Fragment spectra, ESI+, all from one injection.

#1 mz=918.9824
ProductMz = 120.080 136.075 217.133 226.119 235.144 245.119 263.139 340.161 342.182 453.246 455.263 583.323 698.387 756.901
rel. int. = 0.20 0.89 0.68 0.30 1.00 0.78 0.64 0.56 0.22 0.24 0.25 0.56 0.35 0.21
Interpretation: Fragments with one fitting formula: 120.080 C8H10N+. No confident formula. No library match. It comes off at 5.1 min.

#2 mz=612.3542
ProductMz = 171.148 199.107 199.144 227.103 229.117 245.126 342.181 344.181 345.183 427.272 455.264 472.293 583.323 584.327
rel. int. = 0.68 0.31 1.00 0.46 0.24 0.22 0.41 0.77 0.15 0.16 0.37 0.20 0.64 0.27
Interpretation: No confident formula. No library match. It comes off at 4.7 min.

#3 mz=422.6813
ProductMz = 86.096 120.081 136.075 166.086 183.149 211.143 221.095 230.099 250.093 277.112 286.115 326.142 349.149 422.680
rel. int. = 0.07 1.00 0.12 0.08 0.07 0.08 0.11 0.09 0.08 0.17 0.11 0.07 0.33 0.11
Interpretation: Fragments with one fitting formula: 120.081 C8H10N+, 86.096 C5H12N+. No confident formula. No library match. It comes off at 4.5 min.

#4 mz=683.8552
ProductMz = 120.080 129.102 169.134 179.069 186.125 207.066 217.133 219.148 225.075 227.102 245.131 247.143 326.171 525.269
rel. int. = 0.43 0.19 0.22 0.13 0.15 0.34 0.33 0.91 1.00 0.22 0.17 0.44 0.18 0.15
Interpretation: Fragments with one fitting formula: 169.134 C9H17N2O+, 120.080 C8H10N+. No confident formula. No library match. It comes off at 4.5 min.

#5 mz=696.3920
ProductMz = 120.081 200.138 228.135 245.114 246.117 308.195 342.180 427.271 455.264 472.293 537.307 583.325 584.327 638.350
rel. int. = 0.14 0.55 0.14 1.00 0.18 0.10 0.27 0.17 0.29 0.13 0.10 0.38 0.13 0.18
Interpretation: Fragments with one fitting formula: 120.081 C8H10N+. No confident formula. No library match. It comes off at 4.9 min.

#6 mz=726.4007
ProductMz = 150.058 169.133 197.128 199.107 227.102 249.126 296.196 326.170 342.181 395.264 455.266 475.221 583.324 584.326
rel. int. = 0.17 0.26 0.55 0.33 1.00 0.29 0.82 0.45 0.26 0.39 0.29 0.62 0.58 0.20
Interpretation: No confident formula. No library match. It comes off at 5.0 min.

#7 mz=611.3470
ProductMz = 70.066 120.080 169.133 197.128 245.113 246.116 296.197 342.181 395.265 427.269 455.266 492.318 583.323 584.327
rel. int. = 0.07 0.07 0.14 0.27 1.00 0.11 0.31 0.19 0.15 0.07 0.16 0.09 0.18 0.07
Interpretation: Fragments with one fitting formula: 120.080 C8H10N+, 70.066 C4H8N+. No confident formula. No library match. It comes off at 4.7 min.

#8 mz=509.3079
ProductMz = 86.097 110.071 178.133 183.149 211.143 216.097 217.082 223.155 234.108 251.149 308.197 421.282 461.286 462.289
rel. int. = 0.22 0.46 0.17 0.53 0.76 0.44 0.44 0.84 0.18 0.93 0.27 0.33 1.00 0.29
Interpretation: Fragments with one fitting formula: 86.097 C5H12N+. No confident formula. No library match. It comes off at 4.4 min.

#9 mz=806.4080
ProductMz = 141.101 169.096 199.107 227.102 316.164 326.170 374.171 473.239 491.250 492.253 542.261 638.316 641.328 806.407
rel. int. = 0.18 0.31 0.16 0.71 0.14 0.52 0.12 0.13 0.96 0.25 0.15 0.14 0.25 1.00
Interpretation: [M+H]+ of C41H55N7O10; probably CC(N)C(=O)N1CCCC1C(=O)NC(Cc1ccccc1)C(=O)N1CCCC1C(=O)NC(CCC(=O)O)C(=O)NC(C(=O)NC(Cc1ccccc1)C(=O)O)C(C)C or a near isomer. It comes off at 4.5 min.
Peak assignments: 806.407 C41H56N7O10+ precursor | 316.164 C17H22N3O3+ | 199.107 C9H15N2O3+ | 169.096 C8H13N2O2+ | 141.101 C7H13N2O+
Chance of each structure for C41H55N7O10 [M+H]+: CC(N)C(=O)N1CCCC1C(=O)NC(Cc1ccccc1)C(=O)N1CCCC1C(=O)NC(CCC(=O)O)C(=O)NC(C(=O)NC(Cc1ccccc1)C(=O)O)C(C)C 0.74 | none of these 0.26

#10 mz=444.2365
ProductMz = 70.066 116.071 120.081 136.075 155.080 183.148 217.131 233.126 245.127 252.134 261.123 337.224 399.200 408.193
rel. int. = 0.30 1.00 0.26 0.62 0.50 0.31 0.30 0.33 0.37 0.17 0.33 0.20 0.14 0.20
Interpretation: Fragments with one fitting formula: 120.081 C8H10N+, 116.071 C5H10NO2+, 70.066 C4H8N+. No confident formula. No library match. It comes off at 4.5 min.

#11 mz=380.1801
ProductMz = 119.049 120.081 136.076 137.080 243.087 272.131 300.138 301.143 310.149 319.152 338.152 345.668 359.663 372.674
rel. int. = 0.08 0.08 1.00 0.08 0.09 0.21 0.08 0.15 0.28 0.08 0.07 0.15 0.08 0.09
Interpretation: Fragments with one fitting formula: 136.076 C8H10NO+, 120.081 C8H10N+. No confident formula. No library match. It comes off at 4.3 min.

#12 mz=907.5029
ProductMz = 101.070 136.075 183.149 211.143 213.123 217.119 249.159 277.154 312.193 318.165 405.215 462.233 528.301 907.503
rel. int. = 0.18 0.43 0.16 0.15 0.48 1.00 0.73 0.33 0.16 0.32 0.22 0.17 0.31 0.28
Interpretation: Fragments with one fitting formula: 101.070 C4H9N2O+. No confident formula. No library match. It comes off at 4.4 min.

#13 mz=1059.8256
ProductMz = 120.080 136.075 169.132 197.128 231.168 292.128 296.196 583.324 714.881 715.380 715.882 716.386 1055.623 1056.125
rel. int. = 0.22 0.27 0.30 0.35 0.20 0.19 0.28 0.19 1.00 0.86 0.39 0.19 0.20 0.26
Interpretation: Fragments with one fitting formula: 120.080 C8H10N+. No confident formula. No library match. It comes off at 5.0 min.

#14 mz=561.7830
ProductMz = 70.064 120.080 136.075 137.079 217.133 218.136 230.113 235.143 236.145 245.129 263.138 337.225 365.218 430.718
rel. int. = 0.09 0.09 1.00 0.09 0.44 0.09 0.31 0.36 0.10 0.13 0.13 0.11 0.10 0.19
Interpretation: Fragments with one fitting formula: 120.080 C8H10N+, 70.064 C4H8N+. No confident formula. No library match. It comes off at 4.3 min.

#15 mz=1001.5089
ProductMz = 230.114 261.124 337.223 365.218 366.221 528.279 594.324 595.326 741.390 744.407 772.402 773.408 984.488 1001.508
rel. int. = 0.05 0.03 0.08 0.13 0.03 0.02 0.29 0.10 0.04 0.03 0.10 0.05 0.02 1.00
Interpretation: Tentatively CCC(C)C(NC(=O)C1CCCN1C(=O)CNC(=O)C1CCCN1C(=O)C(Cc1ccccc1)NC(=O)C1CCCN1C(=O)C(N)Cc1ccc(O)cc1)C(=O)N1CCCC1C(=O)NC(CC(N)=O)C(=O)O or a related isomer (C50H68N10O12, [M+H]+). It comes off at 4.2 min.
Peak assignments: 1001.508 C50H69N10O12+ precursor | 337.223 C17H29N4O3+ | 261.124 C14H17N2O3+
Chance of each structure for C50H68N10O12 [M+H]+: CCC(C)C(NC(=O)C1CCCN1C(=O)CNC(=O)C1CCCN1C(=O)C(Cc1ccccc1)NC(=O)C1CCCN1C(=O)C(N)Cc1ccc(O)cc1)C(=O)N1CCCC1C(=O)NC(CC(N)=O)C(=O)O 0.26 | none of these 0.74

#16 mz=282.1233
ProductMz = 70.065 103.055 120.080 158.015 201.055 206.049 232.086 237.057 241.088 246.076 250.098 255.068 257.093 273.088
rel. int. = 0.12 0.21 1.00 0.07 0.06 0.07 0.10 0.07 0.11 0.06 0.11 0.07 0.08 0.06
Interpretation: C16H16N3O2+; most likely C16H15N3O2 as [M+H]+. No structure assigned. It comes off at 4.5 min.
Peak assignments: 250.098 C15H12N3O+ (loss of CH4O) | 232.086 C15H10N3+ (loss of CH6O2) | 120.080 C8H10N+ (loss of C8H6N2O2) | 103.055 C8H7+ (loss of C8H9N3O2) | 70.065 C4H8N+

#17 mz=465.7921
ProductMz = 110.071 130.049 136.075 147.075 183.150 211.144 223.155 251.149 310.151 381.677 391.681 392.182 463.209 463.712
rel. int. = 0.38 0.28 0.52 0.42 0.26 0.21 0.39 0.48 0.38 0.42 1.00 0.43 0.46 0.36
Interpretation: Fragments with one fitting formula: 147.075 C5H11N2O3+, 130.049 C5H8NO3+, 110.071 C5H8N3+. No confident formula. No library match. It comes off at 4.4 min.

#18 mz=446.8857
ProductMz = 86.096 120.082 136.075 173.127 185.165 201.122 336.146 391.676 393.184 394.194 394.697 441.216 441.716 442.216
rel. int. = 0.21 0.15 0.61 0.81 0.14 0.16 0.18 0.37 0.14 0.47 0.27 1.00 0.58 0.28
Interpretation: Fragments with one fitting formula: 86.096 C5H12N+. No confident formula. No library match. It comes off at 4.6 min.

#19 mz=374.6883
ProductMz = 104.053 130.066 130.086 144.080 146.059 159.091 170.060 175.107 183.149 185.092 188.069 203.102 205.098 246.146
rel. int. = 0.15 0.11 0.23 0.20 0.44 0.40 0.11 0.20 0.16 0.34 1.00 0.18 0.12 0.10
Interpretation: Fragments with one fitting formula: 159.091 C10H11N2+, 144.080 C10H10N+. No confident formula. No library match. It comes off at 4.4 min.

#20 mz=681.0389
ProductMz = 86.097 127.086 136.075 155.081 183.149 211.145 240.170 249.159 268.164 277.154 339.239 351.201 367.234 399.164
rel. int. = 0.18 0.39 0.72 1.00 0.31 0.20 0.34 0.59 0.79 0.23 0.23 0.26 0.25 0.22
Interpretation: Fragments with one fitting formula: 86.097 C5H12N+. No confident formula. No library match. It comes off at 4.3 min.

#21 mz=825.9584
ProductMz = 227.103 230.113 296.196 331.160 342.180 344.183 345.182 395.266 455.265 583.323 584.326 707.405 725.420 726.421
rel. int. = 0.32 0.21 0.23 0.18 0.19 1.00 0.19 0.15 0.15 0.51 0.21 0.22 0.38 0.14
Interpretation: No confident formula. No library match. It comes off at 4.8 min.

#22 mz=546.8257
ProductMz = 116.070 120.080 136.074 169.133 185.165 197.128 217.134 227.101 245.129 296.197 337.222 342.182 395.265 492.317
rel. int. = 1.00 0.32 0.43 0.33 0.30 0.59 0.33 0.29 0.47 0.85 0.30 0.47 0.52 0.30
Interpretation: Fragments with one fitting formula: 169.133 C9H17N2O+, 120.080 C8H10N+, 116.070 C5H10NO2+. No confident formula. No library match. It comes off at 4.8 min.

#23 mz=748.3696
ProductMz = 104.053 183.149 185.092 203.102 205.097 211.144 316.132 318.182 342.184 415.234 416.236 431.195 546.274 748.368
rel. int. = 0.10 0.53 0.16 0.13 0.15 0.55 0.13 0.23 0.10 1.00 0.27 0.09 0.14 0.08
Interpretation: Tentatively CSCCC(NC(=O)C(NC(=O)C(N)C(C)O)C(C)O)C(=O)N1CCCC1C(=O)NC(CC(C)C)C(=O)NC(Cc1c[nH]c2ccccc12)C(=O)O or a related isomer (C35H53N7O9S, [M+H]+). It comes off at 4.4 min.
Peak assignments: 748.368 C35H54N7O9S+ precursor | 211.144 C11H19N2O2+ | 205.097 C11H13N2O2+ | 203.102 C8H15N2O4+ | 185.092 C8H13N2O3+ | 183.149 C10H19N2O+ | 104.053 C4H10NS+
Chance of each structure for C35H53N7O9S [M+H]+: CSCCC(NC(=O)C(NC(=O)C(N)C(C)O)C(C)O)C(=O)N1CCCC1C(=O)NC(CC(C)C)C(=O)NC(Cc1c[nH]c2ccccc12)C(=O)O 0.56 | CCC(C)C(NC(=O)C1CCCN1C(=O)C(CCSC)NC(=O)C(NC(=O)C(N)C(C)O)C(C)O)C(=O)NC(Cc1c[nH]c2ccccc12)C(=O)O (in silico) 0.05 | none of these 0.39

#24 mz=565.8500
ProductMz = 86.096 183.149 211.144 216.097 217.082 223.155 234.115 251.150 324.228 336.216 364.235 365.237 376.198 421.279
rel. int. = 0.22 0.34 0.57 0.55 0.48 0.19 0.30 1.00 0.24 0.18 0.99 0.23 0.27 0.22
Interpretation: Fragments with one fitting formula: 86.096 C5H12N+. No confident formula. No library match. It comes off at 4.7 min.

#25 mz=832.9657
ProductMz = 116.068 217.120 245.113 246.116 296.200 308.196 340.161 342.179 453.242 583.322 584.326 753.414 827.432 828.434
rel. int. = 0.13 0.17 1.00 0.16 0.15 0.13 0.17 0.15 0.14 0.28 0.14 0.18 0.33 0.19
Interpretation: No confident formula. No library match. It comes off at 4.8 min.

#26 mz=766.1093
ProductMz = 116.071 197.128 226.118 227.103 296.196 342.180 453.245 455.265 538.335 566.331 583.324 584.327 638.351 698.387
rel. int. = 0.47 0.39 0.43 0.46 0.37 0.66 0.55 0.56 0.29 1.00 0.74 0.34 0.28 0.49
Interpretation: Fragments with one fitting formula: 116.071 C5H10NO2+. No confident formula. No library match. It comes off at 5.0 min.

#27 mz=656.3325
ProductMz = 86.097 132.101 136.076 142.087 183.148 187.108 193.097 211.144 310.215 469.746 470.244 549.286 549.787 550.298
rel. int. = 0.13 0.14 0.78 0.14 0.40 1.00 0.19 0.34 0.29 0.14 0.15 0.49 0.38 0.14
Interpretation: Fragments with one fitting formula: 136.076 C8H10NO+. No confident formula. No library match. It comes off at 4.2 min.

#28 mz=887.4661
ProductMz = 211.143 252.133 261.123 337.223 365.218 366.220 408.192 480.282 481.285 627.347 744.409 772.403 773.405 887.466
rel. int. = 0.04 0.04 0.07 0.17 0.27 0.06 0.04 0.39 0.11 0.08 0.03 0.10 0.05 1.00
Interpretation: C46H63N8O10+; most likely C46H62N8O10 as [M+H]+. No structure assigned. Class: Carboxylic acids and derivatives. It comes off at 4.5 min.
Peak assignments: 887.466 C46H63N8O10+ precursor | 773.405 C43H57N4O9+ (loss of C3H6N4O) | 337.223 C17H29N4O3+ | 261.123 C14H17N2O3+ | 252.133 C12H18N3O3+ | 211.143 C11H19N2O2+
Chance of each structure for C46H62N8O10 [M+H]+: CCC(C)C(NC(=O)C1CCCN1C(=O)CNC(=O)C1CCCN1C(=O)C(Cc1ccccc1)NC(=O)C1CCCN1C(=O)C(N)Cc1ccc(O)cc1)C(=O)N1CCCC1C(=O)O 0.30 | CC(C)CC(NC(=O)C1CCCN1C(=O)CNC(=O)C1CCCN1C(=O)C(Cc1ccccc1)NC(=O)C1CCCN1C(=O)C(N)Cc1ccc(O)cc1)C(=O)N1CCCC1C(=O)O (in silico) 0.03 | none of these 0.67

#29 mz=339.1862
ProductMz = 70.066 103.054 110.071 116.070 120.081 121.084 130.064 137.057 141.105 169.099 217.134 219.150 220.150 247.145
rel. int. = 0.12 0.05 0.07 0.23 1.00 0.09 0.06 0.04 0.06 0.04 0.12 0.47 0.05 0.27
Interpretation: Fragments with one fitting formula: 130.064 C9H8N+, 120.081 C8H10N+, 116.070 C5H10NO2+. No confident formula. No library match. It comes off at 4.4 min.

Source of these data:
Source given for the study: food fermentation metagenome
Acquired on: maXis
Preparation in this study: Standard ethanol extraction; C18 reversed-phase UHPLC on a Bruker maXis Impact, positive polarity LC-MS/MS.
Material: cheddar cheese
Food category: Cheese_cow_hard
Extract: ethanol
Method: C18 RP-UHPLC, positive, maXis Impact
Dataset: GFOP - Food - Plate7 cheese
